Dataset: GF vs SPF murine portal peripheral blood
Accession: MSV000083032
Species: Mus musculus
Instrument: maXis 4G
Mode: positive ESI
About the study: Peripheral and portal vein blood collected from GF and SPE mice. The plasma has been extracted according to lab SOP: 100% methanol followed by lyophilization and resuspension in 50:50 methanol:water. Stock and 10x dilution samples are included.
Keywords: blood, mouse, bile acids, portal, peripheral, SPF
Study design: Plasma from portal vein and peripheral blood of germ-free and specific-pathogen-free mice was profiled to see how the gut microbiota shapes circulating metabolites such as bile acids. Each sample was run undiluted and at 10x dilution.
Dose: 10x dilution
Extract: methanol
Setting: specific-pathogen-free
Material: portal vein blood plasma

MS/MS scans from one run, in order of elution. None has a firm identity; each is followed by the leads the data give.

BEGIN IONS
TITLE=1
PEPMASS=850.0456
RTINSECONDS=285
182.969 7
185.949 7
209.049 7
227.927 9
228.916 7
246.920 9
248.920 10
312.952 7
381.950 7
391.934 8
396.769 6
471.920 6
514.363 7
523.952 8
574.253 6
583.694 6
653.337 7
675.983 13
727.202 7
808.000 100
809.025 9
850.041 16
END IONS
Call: Mass differences fit C3H6 to 808.000.

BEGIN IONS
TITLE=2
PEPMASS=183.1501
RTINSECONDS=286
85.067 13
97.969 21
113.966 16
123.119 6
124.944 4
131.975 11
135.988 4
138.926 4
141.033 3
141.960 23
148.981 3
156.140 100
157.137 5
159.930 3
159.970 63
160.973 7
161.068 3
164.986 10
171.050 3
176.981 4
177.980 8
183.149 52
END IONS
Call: Composition C10H19N2O+; not identified further. This scan alone may not settle the call.

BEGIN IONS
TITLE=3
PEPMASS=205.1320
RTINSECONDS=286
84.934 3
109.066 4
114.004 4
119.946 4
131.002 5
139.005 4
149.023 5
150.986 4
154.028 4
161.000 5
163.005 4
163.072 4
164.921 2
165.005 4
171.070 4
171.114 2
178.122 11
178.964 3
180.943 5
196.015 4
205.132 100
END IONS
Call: Tentative composition C10H18N2NaO+. This ion alone may not settle the call.

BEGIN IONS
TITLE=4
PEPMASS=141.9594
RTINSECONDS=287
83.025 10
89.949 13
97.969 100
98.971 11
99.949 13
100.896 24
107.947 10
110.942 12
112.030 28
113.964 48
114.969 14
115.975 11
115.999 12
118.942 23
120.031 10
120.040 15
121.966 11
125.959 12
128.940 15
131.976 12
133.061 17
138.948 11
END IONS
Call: Likely inorganic or metal-containing ion.

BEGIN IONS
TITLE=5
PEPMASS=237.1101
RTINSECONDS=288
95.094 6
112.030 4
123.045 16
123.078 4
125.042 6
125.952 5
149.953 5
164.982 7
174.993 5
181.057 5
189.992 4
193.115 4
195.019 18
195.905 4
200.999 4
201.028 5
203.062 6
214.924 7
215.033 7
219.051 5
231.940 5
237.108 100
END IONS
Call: Unassigned.

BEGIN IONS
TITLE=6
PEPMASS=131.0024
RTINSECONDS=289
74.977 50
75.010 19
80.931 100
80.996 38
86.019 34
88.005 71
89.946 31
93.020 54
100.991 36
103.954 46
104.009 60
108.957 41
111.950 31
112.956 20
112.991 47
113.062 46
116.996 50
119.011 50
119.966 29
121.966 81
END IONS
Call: Mass differences fit H2O to 112.991, CH2O to 100.991.

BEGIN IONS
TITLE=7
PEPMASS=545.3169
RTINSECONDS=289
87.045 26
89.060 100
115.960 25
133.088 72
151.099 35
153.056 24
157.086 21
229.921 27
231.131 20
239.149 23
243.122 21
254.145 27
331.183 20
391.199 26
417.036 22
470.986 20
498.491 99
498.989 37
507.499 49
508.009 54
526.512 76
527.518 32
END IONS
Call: Tentative composition C24H49O13+. This scan alone may not settle the call. Much of the strong signal is not assigned to this ion.

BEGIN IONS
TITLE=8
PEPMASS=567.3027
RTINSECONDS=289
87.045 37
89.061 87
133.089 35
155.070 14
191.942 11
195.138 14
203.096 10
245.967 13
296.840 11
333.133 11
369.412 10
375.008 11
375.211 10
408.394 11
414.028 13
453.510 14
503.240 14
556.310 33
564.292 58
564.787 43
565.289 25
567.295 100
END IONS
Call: Unassigned.

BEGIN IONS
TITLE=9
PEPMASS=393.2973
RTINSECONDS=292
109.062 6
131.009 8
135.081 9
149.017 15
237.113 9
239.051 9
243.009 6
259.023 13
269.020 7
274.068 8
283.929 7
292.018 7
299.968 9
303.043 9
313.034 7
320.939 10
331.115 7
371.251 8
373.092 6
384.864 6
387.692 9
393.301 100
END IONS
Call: Tentative composition C22H42NaO4+. This ion alone may not settle the call.

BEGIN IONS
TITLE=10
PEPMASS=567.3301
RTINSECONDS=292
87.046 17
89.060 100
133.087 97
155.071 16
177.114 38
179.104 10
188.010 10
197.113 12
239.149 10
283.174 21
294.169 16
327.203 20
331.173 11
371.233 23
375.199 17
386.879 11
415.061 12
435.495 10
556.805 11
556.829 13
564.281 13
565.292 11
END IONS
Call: Tentative composition C32H48NaO7+.
Peak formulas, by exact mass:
  155.071: C8H11O3+
  179.104: C9H16NaO2+
  239.149: C10H23O6+
  331.173: C14H28NaO7+

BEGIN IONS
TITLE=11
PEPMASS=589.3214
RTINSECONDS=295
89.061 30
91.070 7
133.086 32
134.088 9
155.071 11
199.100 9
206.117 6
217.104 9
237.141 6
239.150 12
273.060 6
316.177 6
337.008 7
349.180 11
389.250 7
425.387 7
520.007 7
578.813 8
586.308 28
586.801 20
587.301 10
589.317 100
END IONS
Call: No confident match or formula.

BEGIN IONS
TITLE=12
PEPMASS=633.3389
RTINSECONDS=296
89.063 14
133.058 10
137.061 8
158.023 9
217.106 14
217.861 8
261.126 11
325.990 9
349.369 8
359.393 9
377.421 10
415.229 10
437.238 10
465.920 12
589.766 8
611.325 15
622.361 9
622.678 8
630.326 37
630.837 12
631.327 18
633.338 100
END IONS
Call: Unknown.

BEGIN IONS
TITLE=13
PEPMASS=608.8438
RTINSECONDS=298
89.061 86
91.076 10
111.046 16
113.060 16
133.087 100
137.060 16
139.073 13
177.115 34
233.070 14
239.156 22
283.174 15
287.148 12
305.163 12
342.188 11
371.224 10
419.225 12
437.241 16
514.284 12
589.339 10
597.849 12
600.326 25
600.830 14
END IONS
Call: No annotation.

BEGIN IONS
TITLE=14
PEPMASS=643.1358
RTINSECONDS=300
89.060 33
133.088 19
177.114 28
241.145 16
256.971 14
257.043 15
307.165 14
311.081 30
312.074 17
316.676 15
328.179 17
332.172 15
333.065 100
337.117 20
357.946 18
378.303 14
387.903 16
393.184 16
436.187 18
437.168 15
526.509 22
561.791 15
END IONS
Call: Tentative composition C24H28N8NaO8S2+. This scan alone may not settle the call.
Peak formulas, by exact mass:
  89.060: C4H9O2+
  177.114: C9H13N4+

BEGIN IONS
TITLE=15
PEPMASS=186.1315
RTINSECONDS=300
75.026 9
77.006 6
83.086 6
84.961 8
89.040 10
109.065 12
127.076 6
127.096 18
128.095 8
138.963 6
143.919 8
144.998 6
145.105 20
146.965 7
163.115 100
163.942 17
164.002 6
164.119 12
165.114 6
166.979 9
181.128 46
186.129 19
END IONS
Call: Not annotated.

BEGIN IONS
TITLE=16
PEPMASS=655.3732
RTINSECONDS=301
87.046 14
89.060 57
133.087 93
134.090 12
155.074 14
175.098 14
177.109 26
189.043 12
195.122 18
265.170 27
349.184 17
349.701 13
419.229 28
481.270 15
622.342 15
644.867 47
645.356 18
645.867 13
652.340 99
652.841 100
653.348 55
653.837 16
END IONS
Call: Not annotated.

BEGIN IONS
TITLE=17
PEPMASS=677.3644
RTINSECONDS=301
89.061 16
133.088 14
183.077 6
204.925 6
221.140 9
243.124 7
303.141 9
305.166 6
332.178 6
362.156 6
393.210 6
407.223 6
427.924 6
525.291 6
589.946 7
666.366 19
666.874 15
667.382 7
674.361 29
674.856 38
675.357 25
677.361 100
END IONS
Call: Unassigned.

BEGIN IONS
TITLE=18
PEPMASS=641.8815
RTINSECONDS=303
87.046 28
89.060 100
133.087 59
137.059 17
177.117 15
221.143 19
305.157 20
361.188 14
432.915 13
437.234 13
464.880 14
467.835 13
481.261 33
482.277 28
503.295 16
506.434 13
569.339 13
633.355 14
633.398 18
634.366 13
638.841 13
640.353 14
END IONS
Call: Unassigned.

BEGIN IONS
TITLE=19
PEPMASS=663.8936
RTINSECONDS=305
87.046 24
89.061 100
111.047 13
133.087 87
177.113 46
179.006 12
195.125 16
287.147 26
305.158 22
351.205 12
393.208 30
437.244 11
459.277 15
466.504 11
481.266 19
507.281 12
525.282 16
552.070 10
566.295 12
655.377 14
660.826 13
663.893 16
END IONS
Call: Not annotated.

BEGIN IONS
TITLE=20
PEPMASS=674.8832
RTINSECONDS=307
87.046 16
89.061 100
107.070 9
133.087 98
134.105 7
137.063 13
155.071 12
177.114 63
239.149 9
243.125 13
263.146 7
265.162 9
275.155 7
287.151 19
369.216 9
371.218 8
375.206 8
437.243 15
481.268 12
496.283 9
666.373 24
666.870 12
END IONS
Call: Unassigned.

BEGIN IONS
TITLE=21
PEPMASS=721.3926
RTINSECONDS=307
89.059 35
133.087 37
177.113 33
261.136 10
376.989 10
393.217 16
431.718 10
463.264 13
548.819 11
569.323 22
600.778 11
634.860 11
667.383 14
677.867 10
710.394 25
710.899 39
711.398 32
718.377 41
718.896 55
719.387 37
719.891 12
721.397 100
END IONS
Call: Unassigned.

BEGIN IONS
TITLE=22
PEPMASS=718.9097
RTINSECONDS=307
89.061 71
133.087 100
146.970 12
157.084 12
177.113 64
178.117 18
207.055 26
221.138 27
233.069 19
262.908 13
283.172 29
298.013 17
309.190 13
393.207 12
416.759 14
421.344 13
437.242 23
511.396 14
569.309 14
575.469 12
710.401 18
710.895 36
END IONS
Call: No confident match or formula.
